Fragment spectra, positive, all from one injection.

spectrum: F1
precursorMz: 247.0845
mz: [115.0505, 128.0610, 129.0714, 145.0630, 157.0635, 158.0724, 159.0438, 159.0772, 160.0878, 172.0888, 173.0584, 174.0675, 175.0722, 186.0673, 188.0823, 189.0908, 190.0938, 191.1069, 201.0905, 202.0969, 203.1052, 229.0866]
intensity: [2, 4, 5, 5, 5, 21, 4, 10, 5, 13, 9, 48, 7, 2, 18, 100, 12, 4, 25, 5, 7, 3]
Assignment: Likely calcium adduct ion: CaC9H19O5+. Retention 9.1 min.

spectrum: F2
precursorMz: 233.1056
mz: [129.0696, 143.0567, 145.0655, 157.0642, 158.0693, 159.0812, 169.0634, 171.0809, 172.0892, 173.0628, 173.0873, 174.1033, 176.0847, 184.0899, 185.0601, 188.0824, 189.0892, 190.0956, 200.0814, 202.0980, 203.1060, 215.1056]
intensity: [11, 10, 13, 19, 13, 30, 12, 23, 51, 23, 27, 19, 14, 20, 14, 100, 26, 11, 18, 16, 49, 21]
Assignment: Likely calcium adduct ion: CaC12H19NO+. Retention 12.5 min.

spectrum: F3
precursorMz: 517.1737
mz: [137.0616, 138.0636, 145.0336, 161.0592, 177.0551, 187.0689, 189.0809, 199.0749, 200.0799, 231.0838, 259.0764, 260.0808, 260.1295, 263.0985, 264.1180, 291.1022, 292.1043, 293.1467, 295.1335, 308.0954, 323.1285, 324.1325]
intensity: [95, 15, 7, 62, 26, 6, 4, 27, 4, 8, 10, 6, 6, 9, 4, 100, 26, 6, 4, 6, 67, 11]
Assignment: Ion formula probably C26H29O11+. Retention 9.8 min.
Peaks: 323.1285 C20H19O4+; 295.1335 C19H19O3+; 291.1022 C19H15O3+; 259.0764 C18H11O2+; 231.0838 C10H15O6+; 199.0749 C13H11O2+; 177.0551 C10H9O3+; 161.0592 C10H9O2+

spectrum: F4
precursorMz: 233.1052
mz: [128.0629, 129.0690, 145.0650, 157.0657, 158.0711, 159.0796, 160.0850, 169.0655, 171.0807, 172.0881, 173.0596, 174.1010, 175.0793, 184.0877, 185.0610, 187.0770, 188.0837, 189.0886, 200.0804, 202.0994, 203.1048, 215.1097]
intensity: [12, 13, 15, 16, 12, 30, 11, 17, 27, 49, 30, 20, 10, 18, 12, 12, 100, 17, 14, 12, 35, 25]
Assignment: Likely calcium adduct ion: CaC12H19NO+. Retention 9.9 min.

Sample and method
Source: Eremophila youngii
MS platform: micrOTOF-Q II
Study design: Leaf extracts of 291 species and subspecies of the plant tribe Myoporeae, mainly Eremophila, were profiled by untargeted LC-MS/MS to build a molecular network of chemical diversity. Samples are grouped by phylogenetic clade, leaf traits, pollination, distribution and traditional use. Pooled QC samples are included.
Sample metadata: material: leaf extract; phylogenetic clade: h3; setting: eremean
Project: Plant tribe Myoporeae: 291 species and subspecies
